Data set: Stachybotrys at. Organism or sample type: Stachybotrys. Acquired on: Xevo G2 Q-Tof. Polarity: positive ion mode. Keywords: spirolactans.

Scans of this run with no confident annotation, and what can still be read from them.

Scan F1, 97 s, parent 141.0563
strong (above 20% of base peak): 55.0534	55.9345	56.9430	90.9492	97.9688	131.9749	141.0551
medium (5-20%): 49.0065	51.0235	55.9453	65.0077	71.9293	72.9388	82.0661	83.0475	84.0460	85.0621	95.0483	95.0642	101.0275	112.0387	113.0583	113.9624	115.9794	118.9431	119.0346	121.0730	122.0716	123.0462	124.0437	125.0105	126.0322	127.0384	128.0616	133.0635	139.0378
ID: Ion formula probably C7H9O3+. Some main peaks are unassigned, so the spectrum may be mixed.

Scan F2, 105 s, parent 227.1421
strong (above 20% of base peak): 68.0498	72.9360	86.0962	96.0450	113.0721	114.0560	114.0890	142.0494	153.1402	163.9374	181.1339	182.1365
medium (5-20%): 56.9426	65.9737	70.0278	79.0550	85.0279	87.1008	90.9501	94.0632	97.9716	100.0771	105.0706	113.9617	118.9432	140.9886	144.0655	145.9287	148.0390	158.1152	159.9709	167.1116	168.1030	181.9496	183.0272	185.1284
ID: Ion formula probably C11H19N2O3+.

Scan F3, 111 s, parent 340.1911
strong (above 20% of base peak): 70.0648 [C4H8N+]	84.0433 [C4H6NO+]	86.0965 [C5H12N+]	114.0901 [C6H12NO+]	133.0593	163.0739	181.0983	185.1294 [C9H17N2O2+ (loss of C7H9NO3)]	197.1287 [C10H17N2O2+ (loss of C6H9NO3)]	209.0915 [C10H13N2O3+ (loss of C6H13NO2)]	213.0876 [C9H13N2O4+ (loss of C7H13NO)]	215.1405 [C13H17N3+•]	227.1750 [C12H23N2O2+ (loss of C4H3NO3)]	229.1526 [C11H21N2O3+ (loss of C5H5NO2)]	230.1133 [C9H16N3O4+ (loss of C7H10O)]	243.1322 [C11H19N2O4+ (loss of C5H7NO)]
medium (5-20%): 55.0534 [C4H7+]	72.0818	105.0316 [C5H3N3+•]	112.0741	117.0696 [C9H9+]	132.1019 [C6H14NO2+]	136.0517 [C8H8O2+•]	152.0757	183.0701	183.1515	185.1657 [C10H21N2O+ (loss of C6H5NO4)]	199.1779	202.0025	219.0291	226.0651	237.1342 [C13H19NO3+•]	244.0652	273.0930	279.1586	329.6665
ID: C16H26N3O5+; most likely C16H25N3O5 as [M+H]+. No structure assigned. A better scan would help confirm this. Estimated probability 0.71.
Possible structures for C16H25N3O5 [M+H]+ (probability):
  13% CCC(C)C(NC(=O)C1CCC(=O)N1)C(=O)N1CCCC1C(=O)O
  9% CC(C)CC(NC(=O)C1CCC(=O)N1)C(=O)N1CCCC1C(=O)O
  78% none of these

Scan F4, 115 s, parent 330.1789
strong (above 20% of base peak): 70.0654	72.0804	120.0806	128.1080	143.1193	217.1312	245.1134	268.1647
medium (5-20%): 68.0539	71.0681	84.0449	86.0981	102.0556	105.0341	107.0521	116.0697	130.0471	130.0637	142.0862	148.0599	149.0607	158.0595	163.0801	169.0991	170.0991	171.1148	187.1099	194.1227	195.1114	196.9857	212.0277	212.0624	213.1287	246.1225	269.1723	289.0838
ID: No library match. No confident formula. Fragments with one fitting formula: 120.0806 C8H10N+, 116.0697 C5H10NO2+, 102.0556 C4H8NO2+, 84.0449 C4H6NO+, 72.0804 C4H10N+, 70.0654 C4H8N+.

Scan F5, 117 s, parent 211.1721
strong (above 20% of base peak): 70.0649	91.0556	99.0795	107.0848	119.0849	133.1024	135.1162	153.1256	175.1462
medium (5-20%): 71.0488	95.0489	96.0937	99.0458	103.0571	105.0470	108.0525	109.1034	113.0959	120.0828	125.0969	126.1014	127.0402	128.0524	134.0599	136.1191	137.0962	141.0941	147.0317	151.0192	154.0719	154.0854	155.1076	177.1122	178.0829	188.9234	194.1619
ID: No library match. No confident formula. Mass differences fit C4H8 to 155.1076.

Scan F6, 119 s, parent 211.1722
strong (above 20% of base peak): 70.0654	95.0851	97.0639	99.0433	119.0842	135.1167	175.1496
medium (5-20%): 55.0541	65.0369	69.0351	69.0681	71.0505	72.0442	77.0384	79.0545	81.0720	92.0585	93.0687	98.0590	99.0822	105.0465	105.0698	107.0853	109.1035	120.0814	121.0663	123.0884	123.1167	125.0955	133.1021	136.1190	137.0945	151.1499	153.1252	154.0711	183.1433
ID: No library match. No confident formula. Mass differences fit 2 H2O to 175.1496, C2H4O2 to 151.1499.

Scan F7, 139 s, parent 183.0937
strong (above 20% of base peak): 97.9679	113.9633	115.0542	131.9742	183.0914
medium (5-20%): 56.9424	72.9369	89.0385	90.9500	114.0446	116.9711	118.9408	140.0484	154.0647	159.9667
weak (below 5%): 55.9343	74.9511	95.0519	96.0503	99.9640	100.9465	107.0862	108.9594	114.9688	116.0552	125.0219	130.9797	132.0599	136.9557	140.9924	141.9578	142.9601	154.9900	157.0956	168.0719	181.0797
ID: Tentatively Harman, Cc1nccc2c1[nH]c1ccccc12 or a related isomer (C12H10N2, [M+H]+).

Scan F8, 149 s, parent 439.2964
strong (above 20% of base peak): 70.0650 [C4H8N+]	86.0959 [C5H12N+]	116.0717	120.0806 [C8H10N+]	182.0801 [C9H12NO3+]	183.1501	211.1438 [C11H19N2O2+]	229.1560 [C14H19N3+•]	324.2269 [C17H30N3O3+ (loss of C5H9NO2)]	326.2036	439.2903 [precursor]
medium (5-20%): 72.0812 [C4H10N+]	107.0493 [C7H7O+]	119.0492 [C8H7O+]	126.0570	150.0616	165.0588	165.1060	187.0820 [C6H11N4O3+]	197.1237 [C5H17N4O4+]	212.1554	213.1587 [C11H21N2O2+]	215.1393 [C10H19N2O3+]	217.1162	230.1497 [C10H20N3O3+]	231.1147 [C18H15+]	259.1120	263.1214	271.1221	281.1439	325.2278	357.0734	400.1829	415.1885	416.9651	423.2413
ID: Ion formula probably C22H39N4O5+. Estimated probability 0.58.

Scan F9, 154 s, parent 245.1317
strong (above 20% of base peak): 70.0649 [C4H8N+ (loss of C10H9NO2)]	71.0678	103.0545 [C8H7+ (loss of C6H10N2O2)]	120.0809 [C8H10N+ (loss of C6H7NO2)]	125.0970	154.0732 [C7H10N2O2+•]	172.0745 [C11H10NO+ (loss of C3H7NO)]	217.1361	245.1289 [precursor]
medium (5-20%): 68.0511	86.0978	88.9700	91.0529	93.0699 [C7H9+ (loss of C7H8N2O2)]	98.0598 [C5H8NO+ (loss of C9H9NO)]	105.0702 [C8H9+ (loss of C6H8N2O2)]	116.0254	121.0852	121.0982	125.0736	126.0784	130.0633	139.0397	142.0646 [C10H8N+ (loss of C4H9NO2)]	143.0711	148.0744 [C9H10NO+ (loss of C5H7NO)]	152.0625	153.0640	170.0491	172.1118 [C12H14N+ (loss of C2H3NO2)]	188.0675	202.0926	204.0758	211.1366	218.1383	228.1320
ID: Tentatively cyclo(L-Phe-D-Pro), O=C1NC(Cc2ccccc2)C(=O)N2CCCC12 or a related isomer (C14H16N2O2, [M+H]+). Likely class: Carboxylic acids and derivatives. Estimated probability 0.68.
Possible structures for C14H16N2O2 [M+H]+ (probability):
  68% cyclo(L-Phe-D-Pro), O=C1NC(Cc2ccccc2)C(=O)N2CCCC12
  3% O=C1N=C(C(O)Cc2ccccc2)N2CCCC12 (in silico)
  29% none of these

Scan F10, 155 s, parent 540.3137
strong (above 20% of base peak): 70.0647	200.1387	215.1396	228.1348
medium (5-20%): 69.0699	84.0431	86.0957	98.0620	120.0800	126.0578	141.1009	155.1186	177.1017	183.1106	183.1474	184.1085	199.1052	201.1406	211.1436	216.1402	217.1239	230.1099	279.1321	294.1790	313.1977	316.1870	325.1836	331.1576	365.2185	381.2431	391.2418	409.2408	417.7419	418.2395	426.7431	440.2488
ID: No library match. No confident formula. Fragments with one fitting formula: 155.1186 C8H15N2O+, 120.0800 C8H10N+, 86.0957 C5H12N+, 70.0647 C4H8N+, 69.0699 C5H9+.

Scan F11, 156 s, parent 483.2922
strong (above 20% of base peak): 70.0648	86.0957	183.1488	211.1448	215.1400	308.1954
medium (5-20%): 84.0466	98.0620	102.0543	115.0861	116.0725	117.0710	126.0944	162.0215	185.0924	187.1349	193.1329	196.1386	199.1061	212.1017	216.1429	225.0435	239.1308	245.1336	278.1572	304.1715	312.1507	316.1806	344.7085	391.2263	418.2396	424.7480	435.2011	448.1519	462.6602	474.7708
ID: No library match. No confident formula. Fragments with one fitting formula: 115.0861 C5H11N2O+, 102.0543 C4H8NO2+, 86.0957 C5H12N+, 70.0648 C4H8N+.

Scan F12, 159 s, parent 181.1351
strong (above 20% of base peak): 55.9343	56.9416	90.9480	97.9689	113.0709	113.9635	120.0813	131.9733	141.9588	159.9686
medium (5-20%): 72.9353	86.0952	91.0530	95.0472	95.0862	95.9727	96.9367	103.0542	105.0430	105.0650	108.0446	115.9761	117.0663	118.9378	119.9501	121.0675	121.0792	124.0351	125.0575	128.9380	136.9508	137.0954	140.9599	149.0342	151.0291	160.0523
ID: Ion formula probably C10H17N2O+. Some main peaks are unassigned, so the spectrum may be mixed.

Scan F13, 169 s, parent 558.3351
strong (above 20% of base peak): 263.1396 [C14H19N2O3+]	291.1559 [C12H23N2O6+]	360.1909 [C19H26N3O4+ (loss of C10H18N2O2)]	361.1938
medium (5-20%): 70.0651 [C4H8N+]
weak (below 5%): 171.1484	264.1423	292.1596	296.1969
ID: Likely CC(C)C(N)C(=O)NC(C(=O)N1CCCC1C(=O)N1CCCC1C(=O)NC(Cc1ccccc1)C(=O)O)C(C)C or a close isomer (C29H43N5O6, [M+H]+). Likely class: Polypeptides. Estimated probability 0.79.
Possible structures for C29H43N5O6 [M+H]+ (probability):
  79% CC(C)C(N)C(=O)NC(C(=O)N1CCCC1C(=O)N1CCCC1C(=O)NC(Cc1ccccc1)C(=O)O)C(C)C
  21% none of these

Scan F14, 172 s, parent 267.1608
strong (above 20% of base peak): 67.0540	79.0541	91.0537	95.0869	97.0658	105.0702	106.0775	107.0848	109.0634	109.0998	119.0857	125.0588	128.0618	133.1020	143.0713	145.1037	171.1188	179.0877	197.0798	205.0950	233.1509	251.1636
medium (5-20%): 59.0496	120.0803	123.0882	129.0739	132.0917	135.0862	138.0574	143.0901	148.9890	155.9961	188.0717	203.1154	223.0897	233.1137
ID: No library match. Candidate ion formulas, none certain: C15H23O4+, score 0.47. Fragments with one fitting formula: 133.1020 C10H13+, 120.0803 C8H10N+, 119.0857 C9H11+, 107.0848 C8H11+, 105.0702 C8H9+, 91.0537 C7H7+, 79.0541 C6H7+, 67.0540 C5H7+, 59.0496 C3H7O+.

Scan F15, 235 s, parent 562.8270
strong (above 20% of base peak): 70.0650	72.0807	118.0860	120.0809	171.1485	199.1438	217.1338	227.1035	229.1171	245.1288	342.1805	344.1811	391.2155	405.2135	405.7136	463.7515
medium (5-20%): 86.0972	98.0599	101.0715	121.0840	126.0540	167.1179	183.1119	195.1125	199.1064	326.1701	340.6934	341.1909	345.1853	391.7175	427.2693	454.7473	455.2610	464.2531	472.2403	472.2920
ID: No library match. No confident formula. Fragments with one fitting formula: 120.0809 C8H10N+, 118.0860 C5H12NO2+, 101.0715 C4H9N2O+, 86.0972 C5H12N+, 72.0807 C4H10N+, 70.0650 C4H8N+.

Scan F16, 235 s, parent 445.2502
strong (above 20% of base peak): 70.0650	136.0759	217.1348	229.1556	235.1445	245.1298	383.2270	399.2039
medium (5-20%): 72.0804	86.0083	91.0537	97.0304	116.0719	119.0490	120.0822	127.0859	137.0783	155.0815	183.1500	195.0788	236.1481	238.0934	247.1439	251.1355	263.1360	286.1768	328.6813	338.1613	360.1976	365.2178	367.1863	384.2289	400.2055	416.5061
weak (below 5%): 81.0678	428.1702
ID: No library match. No confident formula. Mass differences fit C2H6O to 399.2039. Fragments with one fitting formula: 136.0759 C8H10NO+, 91.0537 C7H7+, 72.0804 C4H10N+, 70.0650 C4H8N+.
